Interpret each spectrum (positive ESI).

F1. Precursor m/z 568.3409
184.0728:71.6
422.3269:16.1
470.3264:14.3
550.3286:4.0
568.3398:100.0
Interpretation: Probably LPC 22:6, C30H50NO7P, as [M+H]+. Confidence 0.72. tR 1.2 min.
Peak formulas, by exact mass: 568.3398 C30H51NO7P+ (precursor) | 550.3286 C30H49NO6P+ | 422.3269 C25H44NO4+ | 184.0728 C5H15NO4P+

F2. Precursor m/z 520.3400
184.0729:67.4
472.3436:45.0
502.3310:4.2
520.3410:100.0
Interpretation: Tentatively the lipid LPC 18:2 (C26H50NO7P, [M+H]+). Confidence 0.64. tR 1.2 min.
Peak formulas, by exact mass: 520.3410 C26H51NO7P+ (precursor) | 502.3310 C26H49NO6P+ | 184.0729 C5H15NO4P+

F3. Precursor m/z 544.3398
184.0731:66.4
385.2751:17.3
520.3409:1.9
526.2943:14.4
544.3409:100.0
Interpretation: Probably LPC 20:4, C28H50NO7P, as [M+H]+. Confidence 0.70. tR 1.2 min.
Peak formulas, by exact mass: 544.3409 C28H51NO7P+ (precursor) | 385.2751 C25H37O3+ | 184.0731 C5H15NO4P+

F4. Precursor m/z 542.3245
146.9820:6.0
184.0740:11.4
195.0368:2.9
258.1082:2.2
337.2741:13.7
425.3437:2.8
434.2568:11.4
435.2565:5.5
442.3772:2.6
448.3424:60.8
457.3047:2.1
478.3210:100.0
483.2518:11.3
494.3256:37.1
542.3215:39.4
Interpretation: Tentative composition C26H50NNaO7P+. A better scan would help confirm this. Confidence 0.53. tR 1.3 min.
Peak formulas, by exact mass: 542.3215 C26H50NNaO7P+ (precursor) | 494.3256 C24H49NO7P+ | 448.3424 C25H47NNaO4+ | 337.2741 C21H37O3+ | 146.9820 C2H5NaO4P+

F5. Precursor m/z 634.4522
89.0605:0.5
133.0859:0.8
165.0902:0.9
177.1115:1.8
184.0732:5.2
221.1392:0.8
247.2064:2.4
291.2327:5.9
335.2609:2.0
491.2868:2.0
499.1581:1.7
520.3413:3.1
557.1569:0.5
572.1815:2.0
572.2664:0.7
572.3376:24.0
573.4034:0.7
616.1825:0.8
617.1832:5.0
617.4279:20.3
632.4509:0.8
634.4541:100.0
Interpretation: Tentative composition C33H64NO10+. This spectrum alone may not be enough to confirm it. Confidence 0.54. tR 1.4 min.
Peak formulas, by exact mass: 634.4541 C33H64NO10+ (precursor) | 617.4279 C33H61O10+ | 520.3413 C30H48O7+• | 491.2868 C24H43O10+ | 291.2327 C19H31O2+ | 247.2064 C17H27O+ | 184.0732 C9H12O4+• | 177.1115 C8H17O4+
Possible structures for C33H60O10 [M+NH4]+ (probability): Nonoxynol-9, CCCCCCCCCc1ccc(OCCOCCOCCOCCOCCOCCOCCOCCOCCO)cc1 31% | none of these 69%

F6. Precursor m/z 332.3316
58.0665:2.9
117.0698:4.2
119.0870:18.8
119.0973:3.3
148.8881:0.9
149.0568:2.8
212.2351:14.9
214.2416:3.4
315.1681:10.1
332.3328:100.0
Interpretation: Composition C23H42N+; not identified further. A better scan would help confirm this. tR 1.5 min.

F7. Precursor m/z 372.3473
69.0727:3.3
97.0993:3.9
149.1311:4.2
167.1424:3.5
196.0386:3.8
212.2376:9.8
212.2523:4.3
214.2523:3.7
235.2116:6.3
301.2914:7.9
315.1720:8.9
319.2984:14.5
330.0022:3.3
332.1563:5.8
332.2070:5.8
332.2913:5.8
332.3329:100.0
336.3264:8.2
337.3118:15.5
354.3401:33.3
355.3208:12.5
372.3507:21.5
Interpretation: Composition C22H46NO3+; not identified further. Some main peaks are unassigned, so the spectrum may be mixed. tR 1.5 min.

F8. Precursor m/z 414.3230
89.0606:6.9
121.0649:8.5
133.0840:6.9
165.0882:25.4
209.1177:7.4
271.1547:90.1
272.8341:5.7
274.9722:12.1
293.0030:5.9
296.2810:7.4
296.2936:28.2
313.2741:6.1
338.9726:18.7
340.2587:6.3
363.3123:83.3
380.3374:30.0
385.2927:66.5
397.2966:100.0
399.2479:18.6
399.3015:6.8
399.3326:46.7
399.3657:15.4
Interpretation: Precursor loses NH3 to 397.2966. Candidate ion formulas, none certain: C23H44NO5+, score 0.78. Assuming C23H44NO5+: peaks explained: 397.2966 C23H41O5+, 385.2927 C22H41O5+, 313.2741 C19H37O3+, 296.2936 C19H38NO+, 271.1547 C14H23O5+, 209.1177 C12H17O3+, 121.0649 C8H9O+. tR 1.6 min.

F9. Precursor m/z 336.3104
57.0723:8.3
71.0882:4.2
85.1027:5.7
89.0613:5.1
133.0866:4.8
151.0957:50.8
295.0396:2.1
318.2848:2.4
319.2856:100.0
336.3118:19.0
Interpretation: Tentatively Triethylene Glycol Monododecyl Ether, CCCCCCCCCCCCOCCOCCOCCO or a related isomer (C18H38O4, [M+NH4]+). Likely class: Organooxygen compounds. Confidence 0.66. tR 1.6 min.
Peak formulas, by exact mass: 336.3118 C18H42NO4+ (precursor) | 319.2856 C18H39O4+ | 151.0957 C6H15O4+
Possible structures for C18H38O4 [M+NH4]+ (probability): Triethylene Glycol Monododecyl Ether, CCCCCCCCCCCCOCCOCCOCCO 66% | 2-[2-[2-(10-methylundecoxy)ethoxy]ethoxy]ethanol, CC(C)CCCCCCCCCOCCOCCOCCO 7% | 2-[2-[2-(3-methylundecoxy)ethoxy]ethoxy]ethanol, CCCCCCCCC(C)CCOCCOCCOCCO 4% | 2-[2-[2-(9-methylundecoxy)ethoxy]ethoxy]ethanol, CCC(C)CCCCCCCCOCCOCCOCCO 4% | none of these 19%

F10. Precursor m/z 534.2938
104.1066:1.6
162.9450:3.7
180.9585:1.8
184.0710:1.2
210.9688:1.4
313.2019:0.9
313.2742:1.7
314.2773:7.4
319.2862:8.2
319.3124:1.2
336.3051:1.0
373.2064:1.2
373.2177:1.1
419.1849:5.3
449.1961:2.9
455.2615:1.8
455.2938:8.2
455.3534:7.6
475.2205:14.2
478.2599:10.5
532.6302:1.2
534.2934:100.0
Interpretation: Precursor loses C3H9N to 475.2205. Small ions: 104.1066 C5H14NO+. tR 1.6 min.

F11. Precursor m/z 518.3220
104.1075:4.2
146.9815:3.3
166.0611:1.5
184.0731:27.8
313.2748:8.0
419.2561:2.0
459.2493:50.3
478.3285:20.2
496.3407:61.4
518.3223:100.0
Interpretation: Composition C24H50NNaO7P+; not identified further. Likely class: Glycerophospholipids. Confidence 0.99. tR 1.7 min.
Peak formulas, by exact mass: 518.3223 C24H50NNaO7P+ (precursor) | 459.2493 C21H41NaO7P+ | 313.2748 C19H37O3+ | 146.9815 C2H5NaO4P+ | 104.1075 C5H14NO+

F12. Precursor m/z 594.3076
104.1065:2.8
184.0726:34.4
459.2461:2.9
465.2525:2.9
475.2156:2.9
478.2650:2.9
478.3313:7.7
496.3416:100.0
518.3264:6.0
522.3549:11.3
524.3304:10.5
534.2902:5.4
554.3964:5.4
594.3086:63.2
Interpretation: Candidate ion formulas, none certain: C29H49NNaO8S+, score 0.12. tR 1.7 min.

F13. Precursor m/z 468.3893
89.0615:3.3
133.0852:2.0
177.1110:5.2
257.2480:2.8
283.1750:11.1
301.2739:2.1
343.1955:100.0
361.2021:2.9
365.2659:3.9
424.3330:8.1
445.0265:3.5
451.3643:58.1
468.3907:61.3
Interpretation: Tentative composition C24H54NO7+. This spectrum alone may not be enough to confirm it. tR 1.8 min.

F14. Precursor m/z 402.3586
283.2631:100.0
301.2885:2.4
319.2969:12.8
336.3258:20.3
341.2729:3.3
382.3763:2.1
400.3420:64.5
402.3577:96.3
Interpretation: Candidate ion formulas, none certain: C23H48NO4+, score 0.75. Assuming C23H48NO4+: peaks explained: 336.3258 C22H42NO+, 283.2631 C18H35O2+. tR 2.0 min.

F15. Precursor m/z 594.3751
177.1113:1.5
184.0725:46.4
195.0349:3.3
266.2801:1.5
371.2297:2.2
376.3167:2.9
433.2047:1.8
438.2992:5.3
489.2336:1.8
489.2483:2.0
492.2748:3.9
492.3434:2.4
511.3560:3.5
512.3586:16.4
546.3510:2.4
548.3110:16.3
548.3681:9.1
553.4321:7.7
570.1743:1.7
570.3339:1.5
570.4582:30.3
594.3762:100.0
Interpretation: Tentative composition C29H57NO9P+. Confidence 0.52. tR 2.0 min.
Peak formulas, by exact mass: 594.3762 C29H57NO9P+ (precursor) | 548.3681 C28H55NO7P+ | 548.3110 C27H49O9P+• | 492.3434 C25H51NO6P+ | 492.2748 C23H43NO8P+ | 438.2992 C21H45NO6P+ | 184.0725 C5H15NO4P+

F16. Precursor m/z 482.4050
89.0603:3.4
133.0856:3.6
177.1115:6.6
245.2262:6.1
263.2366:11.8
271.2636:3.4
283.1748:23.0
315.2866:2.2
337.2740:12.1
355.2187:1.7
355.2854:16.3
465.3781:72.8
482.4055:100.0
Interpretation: C25H56NO7+; most likely C25H52O7 as [M+NH4]+. No structure assigned. A better scan would help confirm this. Confidence 0.79. tR 2.2 min.
Peak formulas, by exact mass: 482.4055 C25H56NO7+ (precursor) | 465.3781 C25H53O7+ | 283.1748 C12H27O7+ | 263.2366 C18H31O+ | 245.2262 C18H29+
Possible structures for C25H52O7 [M+NH4]+ (probability): CCCCCCCCCCCCCOCCOCCOCCOCCOCCOCCO 35% | CC(C)CCCCCCCCCCOCCOCCOCCOCCOCCOCCO 3% | none of these 62%

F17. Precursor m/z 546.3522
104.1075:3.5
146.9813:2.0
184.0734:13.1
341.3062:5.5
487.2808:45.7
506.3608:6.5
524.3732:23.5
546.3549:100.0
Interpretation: Probably LPC 18:0 or its isomer PC O-18:0, C26H54NO7P, as [M+Na]+. Confidence 0.75. tR 2.5 min.
Peak formulas, by exact mass: 546.3549 C26H54NNaO7P+ (precursor) | 487.2808 C23H45NaO7P+ | 341.3062 C21H41O3+ | 146.9813 C2H5NaO4P+ | 104.1075 C5H14NO+

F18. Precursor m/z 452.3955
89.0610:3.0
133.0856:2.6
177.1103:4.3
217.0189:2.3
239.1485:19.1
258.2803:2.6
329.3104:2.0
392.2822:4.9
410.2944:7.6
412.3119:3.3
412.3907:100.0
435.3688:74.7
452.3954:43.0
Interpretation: Composition C24H54NO6+; not identified further. tR 2.6 min.

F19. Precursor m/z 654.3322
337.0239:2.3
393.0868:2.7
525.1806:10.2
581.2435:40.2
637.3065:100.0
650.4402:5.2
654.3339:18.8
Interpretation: [M+NH4]+ of C33H50O8P2; best candidate, uncertain: CC(C)(C)c1ccc(OP2(=O)OCC3(CO2)COP(=O)(Oc2ccc(C(C)(C)C)cc2C(C)(C)C)OC3)c(C(C)(C)C)c1. Confidence 0.63. tR 2.7 min.
Peak formulas, by exact mass: 654.3339 C33H54NO8P2+ (precursor) | 637.3065 C33H51O8P2+ | 581.2435 C29H43O8P2+ | 525.1806 C25H35O8P2+
Possible structures for C33H50O8P2 [M+NH4]+ (probability): CC(C)(C)c1ccc(OP2(=O)OCC3(CO2)COP(=O)(Oc2ccc(C(C)(C)C)cc2C(C)(C)C)OC3)c(C(C)(C)C)c1 63% | none of these 37%

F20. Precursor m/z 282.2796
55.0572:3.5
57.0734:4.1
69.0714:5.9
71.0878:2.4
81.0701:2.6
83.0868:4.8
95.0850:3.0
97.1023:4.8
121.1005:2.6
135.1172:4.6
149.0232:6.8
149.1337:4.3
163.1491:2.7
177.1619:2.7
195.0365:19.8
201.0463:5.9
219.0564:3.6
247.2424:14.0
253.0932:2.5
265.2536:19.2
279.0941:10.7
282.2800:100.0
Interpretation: Composition C18H36NO+; not identified further. tR 2.7 min.

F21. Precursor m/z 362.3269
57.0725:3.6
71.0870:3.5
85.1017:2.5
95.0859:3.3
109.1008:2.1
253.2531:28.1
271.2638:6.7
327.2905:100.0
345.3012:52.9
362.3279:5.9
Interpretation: Probably MG 17:0, C20H40O4, as [M+NH4]+. Confidence 0.83. tR 3.2 min.
Peak formulas, by exact mass: 362.3279 C20H44NO4+ (precursor) | 345.3012 C20H41O4+ | 327.2905 C20H39O3+ | 271.2638 C17H35O2+ | 253.2531 C17H33O+

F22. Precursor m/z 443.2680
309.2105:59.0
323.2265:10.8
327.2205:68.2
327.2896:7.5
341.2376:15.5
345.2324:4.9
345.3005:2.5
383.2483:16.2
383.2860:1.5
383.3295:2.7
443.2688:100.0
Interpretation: Precursor loses C2H4O2 to 383.2483. Candidate ion formulas, none certain: C20H45O6P2+, score 0.49. tR 3.2 min.

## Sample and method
Species: Rattus norvegicus
Preparation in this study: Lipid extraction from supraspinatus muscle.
Setting: right shoulder
Material: supraspinatus muscle
Health: rotator cuff tear
Time: 0 days after surgery
Study: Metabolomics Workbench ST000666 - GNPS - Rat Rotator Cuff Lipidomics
